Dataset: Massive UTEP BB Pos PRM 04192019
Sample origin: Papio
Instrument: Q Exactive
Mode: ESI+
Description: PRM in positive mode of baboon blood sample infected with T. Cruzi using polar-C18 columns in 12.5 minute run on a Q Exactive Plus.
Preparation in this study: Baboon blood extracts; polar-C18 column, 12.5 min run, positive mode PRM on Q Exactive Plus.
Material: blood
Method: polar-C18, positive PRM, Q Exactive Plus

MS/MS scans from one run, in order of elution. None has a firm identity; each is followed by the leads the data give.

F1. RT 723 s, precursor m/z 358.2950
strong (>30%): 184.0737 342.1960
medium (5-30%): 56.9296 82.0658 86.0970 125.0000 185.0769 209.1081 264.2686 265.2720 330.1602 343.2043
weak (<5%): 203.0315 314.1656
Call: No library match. Formula: undetermined. Small ions: 86.0970 C5H12N+, 82.0658 C5H8N+.

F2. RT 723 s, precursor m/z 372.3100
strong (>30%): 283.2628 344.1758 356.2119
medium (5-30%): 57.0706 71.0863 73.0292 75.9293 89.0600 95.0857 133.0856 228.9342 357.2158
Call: Best ion formula, uncertain: C21H42NO4+. This scan alone may not settle the call.

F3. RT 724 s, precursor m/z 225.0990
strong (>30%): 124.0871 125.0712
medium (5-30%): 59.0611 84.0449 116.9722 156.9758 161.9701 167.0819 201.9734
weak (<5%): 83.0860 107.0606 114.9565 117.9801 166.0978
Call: Likely inorganic or metal-containing ion. This scan alone may not settle the call.

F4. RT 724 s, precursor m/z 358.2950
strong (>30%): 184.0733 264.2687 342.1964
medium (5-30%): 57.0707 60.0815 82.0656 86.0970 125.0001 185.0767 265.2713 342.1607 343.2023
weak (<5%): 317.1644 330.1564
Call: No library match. Formula: undetermined. Small ions: 86.0970 C5H12N+, 82.0656 C5H8N+, 60.0815 C3H10N+, 57.0707 C4H9+.

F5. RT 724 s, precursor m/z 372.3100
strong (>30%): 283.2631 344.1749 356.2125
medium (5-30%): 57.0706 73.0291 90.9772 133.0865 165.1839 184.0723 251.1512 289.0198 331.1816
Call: Best ion formula, uncertain: C21H42NO4+. This scan alone may not settle the call.

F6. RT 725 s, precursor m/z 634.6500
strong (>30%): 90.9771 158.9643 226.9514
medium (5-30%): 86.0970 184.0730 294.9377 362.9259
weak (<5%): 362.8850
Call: Likely inorganic or metal-containing ion.

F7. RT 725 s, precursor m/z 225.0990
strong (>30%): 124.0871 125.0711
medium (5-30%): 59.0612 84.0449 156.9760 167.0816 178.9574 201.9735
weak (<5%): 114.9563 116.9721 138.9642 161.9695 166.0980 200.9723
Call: Likely inorganic or metal-containing ion. This scan alone may not settle the call.

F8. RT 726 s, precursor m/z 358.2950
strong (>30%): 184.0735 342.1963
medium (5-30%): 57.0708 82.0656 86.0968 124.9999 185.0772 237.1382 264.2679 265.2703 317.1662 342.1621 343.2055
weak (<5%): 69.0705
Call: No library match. Formula: undetermined. Small ions: 86.0968 C5H12N+, 82.0656 C5H8N+, 57.0708 C4H9+.

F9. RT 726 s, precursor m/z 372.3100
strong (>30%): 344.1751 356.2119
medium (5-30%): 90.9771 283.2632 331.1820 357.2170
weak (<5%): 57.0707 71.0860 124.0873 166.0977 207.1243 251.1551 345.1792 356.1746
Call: Best ion formula, uncertain: C21H42NO4+. This scan alone may not settle the call.

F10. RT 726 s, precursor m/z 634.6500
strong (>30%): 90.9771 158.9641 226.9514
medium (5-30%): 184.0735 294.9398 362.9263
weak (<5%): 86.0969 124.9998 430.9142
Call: Likely inorganic or metal-containing ion.

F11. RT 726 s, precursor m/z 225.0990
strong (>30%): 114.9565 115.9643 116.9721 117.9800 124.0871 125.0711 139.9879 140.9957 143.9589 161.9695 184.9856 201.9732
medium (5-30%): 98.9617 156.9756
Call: Likely inorganic or metal-containing ion.

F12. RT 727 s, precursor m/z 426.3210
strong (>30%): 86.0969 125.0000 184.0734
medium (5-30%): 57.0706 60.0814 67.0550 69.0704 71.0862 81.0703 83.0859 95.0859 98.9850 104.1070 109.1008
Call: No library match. Formula: undetermined. Small ions: 104.1070 C5H14NO+, 95.0859 C7H11+, 86.0969 C5H12N+, 83.0859 C6H11+, 81.0703 C6H9+, 71.0862 C5H11+, 69.0704 C5H9+, 67.0550 C5H7+, 60.0814 C3H10N+, 57.0706 C4H9+. Commonly read as 104.1070 (choline), though other structures fit.

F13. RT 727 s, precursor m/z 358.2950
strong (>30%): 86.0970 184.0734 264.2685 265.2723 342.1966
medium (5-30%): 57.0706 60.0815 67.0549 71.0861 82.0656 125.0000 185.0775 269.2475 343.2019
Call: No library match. Formula: undetermined. Small ions: 86.0970 C5H12N+, 82.0656 C5H8N+, 71.0861 C5H11+, 67.0549 C5H7+, 60.0815 C3H10N+, 57.0706 C4H9+.

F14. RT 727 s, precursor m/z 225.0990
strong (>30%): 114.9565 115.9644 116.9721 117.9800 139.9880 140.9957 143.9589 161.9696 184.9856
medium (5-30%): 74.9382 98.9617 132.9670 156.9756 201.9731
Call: Likely inorganic or metal-containing ion. This scan alone may not settle the call.

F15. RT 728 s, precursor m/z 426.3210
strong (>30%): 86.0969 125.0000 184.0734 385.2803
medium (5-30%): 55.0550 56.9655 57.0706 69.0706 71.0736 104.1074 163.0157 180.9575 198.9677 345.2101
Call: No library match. Formula: undetermined. Small ions: 104.1074 C5H14NO+, 86.0969 C5H12N+, 69.0706 C5H9+, 57.0706 C4H9+, 55.0550 C4H7+. Commonly read as 104.1074 (choline), though other structures fit.

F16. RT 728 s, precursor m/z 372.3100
strong (>30%): 283.2628 [C18H35O2+ loss of C3H7NO2]
medium (5-30%): 57.0707 [C4H9+] 57.9356 71.0861 [C5H11+] 81.0704 [C6H9+] 86.0969 [C5H12N+] 88.0762 [C4H10NO+] 184.0731 356.2122
weak (<5%): 70.0657 [C4H8N+] 95.0860 104.1072 [C5H14NO+] 106.0867 325.8877
Call: Best ion formula, uncertain: C21H42NO4+. This scan alone may not settle the call.

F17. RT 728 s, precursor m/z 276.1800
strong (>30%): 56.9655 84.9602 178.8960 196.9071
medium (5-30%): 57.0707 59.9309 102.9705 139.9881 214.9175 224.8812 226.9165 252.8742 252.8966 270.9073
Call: Likely inorganic or metal-containing ion.

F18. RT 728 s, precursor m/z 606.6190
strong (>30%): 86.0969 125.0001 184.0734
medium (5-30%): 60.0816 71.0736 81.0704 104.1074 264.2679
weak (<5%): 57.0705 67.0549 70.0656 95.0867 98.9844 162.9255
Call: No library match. Formula: undetermined. Small ions: 104.1074 C5H14NO+, 86.0969 C5H12N+, 81.0704 C6H9+, 60.0816 C3H10N+. Commonly read as 104.1074 (choline), though other structures fit.

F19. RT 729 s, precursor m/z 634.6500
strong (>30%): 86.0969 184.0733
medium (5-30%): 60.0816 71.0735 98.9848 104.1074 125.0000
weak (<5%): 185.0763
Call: Likely inorganic or metal-containing ion. This scan alone may not settle the call.

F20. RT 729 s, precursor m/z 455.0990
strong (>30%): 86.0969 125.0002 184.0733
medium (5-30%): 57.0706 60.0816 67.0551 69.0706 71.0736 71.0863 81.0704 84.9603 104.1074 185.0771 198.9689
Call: Likely inorganic or metal-containing ion. This scan alone may not settle the call.

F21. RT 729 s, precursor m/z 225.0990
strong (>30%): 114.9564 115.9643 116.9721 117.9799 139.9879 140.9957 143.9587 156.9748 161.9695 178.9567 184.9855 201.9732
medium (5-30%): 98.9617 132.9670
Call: Likely inorganic or metal-containing ion.

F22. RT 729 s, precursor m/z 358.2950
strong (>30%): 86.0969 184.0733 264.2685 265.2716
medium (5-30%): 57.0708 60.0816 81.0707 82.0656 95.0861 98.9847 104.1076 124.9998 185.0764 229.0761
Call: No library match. Formula: undetermined. Small ions: 104.1076 C5H14NO+, 95.0861 C7H11+, 86.0969 C5H12N+, 82.0656 C5H8N+, 81.0707 C6H9+, 60.0816 C3H10N+, 57.0708 C4H9+.

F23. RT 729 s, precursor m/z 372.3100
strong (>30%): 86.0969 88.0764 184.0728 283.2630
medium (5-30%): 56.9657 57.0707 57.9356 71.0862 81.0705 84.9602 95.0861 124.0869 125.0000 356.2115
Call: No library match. Formula: undetermined. Small ions: 95.0861 C7H11+, 88.0764 C4H10NO+, 86.0969 C5H12N+, 81.0705 C6H9+, 71.0862 C5H11+, 57.0707 C4H9+.

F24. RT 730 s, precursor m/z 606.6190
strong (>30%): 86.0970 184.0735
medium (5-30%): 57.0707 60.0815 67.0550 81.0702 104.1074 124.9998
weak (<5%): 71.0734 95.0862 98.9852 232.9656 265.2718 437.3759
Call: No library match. Formula: undetermined. Small ions: 104.1074 C5H14NO+, 86.0970 C5H12N+, 81.0702 C6H9+, 67.0550 C5H7+, 60.0815 C3H10N+, 57.0707 C4H9+. Commonly read as 104.1074 (choline), though other structures fit.

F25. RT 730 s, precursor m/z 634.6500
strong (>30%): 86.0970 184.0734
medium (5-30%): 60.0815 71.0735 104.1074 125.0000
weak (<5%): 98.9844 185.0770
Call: Likely inorganic or metal-containing ion. This scan alone may not settle the call.

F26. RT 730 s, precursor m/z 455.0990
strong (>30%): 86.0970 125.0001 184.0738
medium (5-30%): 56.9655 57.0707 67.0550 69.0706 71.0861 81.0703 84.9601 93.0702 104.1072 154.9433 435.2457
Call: Likely inorganic or metal-containing ion. This scan alone may not settle the call.

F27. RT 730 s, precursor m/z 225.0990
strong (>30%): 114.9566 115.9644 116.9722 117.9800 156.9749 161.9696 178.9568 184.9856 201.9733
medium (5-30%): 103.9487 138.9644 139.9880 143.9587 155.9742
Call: Likely inorganic or metal-containing ion.

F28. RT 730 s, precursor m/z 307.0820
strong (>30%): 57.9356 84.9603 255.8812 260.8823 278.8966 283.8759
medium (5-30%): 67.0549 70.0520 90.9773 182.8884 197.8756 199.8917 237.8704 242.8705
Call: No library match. Formula: undetermined. Small ions: 67.0549 C5H7+.

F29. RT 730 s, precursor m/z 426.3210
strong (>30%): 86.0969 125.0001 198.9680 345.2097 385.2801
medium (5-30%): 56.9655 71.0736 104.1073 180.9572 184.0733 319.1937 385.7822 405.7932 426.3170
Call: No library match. Formula: undetermined. Small ions: 104.1073 C5H14NO+, 86.0969 C5H12N+. Commonly read as 104.1073 (choline), though other structures fit.
